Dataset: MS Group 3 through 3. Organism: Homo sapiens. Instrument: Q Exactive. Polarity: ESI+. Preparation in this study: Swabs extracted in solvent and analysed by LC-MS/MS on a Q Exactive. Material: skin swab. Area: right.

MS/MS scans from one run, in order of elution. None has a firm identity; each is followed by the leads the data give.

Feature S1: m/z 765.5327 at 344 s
[81.0704, 5] [C6H9+]
[87.0445, 5] [C4H7O2+]
[89.0603, 12] [C4H9O2+]
[95.0861, 5] [C7H11+]
[109.1014, 5] [C8H13+]
[117.0914, 5] [C6H13O2+]
[133.0860, 8] [C6H13O3+]
[173.1536, 4] [C10H21O2+]
[309.2790, 6] [C20H37O2+]
[765.5326, 100] [C38H78NaO13+ precursor]
Result: Ion C38H78NaO13+, likely [M+Na]+ of C38H78O13; structure open. Likely class: Organooxygen compounds. This ion alone may not settle the call. (p = 0.89)

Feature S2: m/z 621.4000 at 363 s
[85.1017, 17] [C6H13+]
[89.0602, 100] [C4H9O2+]
[133.0860, 59] [C6H13O3+]
[177.1120, 20] [C8H17O4+]
[285.2785, 8] [C18H37O2+]
[327.2012, 10] [C14H31O8+]
[523.4200, 32] [C28H59O8+ (loss of C2H3KO2)]
[524.4233, 22]
[540.4465, 11]
[541.4490, 8]
Result: Best ion formula, uncertain: C30H62KO10+. This ion alone may not settle the call. (p = 0.51)

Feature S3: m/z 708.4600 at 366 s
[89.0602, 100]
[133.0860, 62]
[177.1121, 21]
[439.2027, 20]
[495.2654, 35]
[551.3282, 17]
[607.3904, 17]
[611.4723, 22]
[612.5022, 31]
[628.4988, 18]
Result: Low-mass fragments fit 133.0860 C6H13O3+, 89.0602 C4H9O2+. Often a marker: 133.0860 (polyethylene glycol unit), 89.0602 (polyethylene glycol unit); isomers are possible.

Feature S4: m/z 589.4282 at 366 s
[81.0711, 2]
[85.0766, 5]
[87.0455, 2]
[89.0602, 12] [C4H9O2+]
[95.0869, 2]
[133.0860, 7] [C6H13O3+]
[177.1143, 2]
[309.2786, 6] [C20H37O2+]
[310.2866, 2]
[589.4278, 100] [C30H62NaO9+ precursor]
Result: Tentatively CCCCCCCCCCCCCCOCCOCCOCCOCCOCCOCCOCCOCCO or a related isomer (C30H62O9, [M+Na]+). This ion alone may not settle the call. (p = 0.59)

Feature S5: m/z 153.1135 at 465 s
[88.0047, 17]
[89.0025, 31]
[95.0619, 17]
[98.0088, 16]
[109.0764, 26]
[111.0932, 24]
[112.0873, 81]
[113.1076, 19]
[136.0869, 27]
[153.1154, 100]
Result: Mass differences fit NH3 to 136.0869. Low-mass fragments fit 136.0869 C7H10N3+, 109.0764 C6H9N2+.

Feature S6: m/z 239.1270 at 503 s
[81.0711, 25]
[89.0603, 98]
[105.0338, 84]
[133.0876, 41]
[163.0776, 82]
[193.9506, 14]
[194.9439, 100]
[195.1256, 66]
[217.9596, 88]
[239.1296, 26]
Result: Low-mass fragments fit 89.0603 C4H9O2+. Often a marker: 89.0603 (polyethylene glycol unit); isomers are possible.
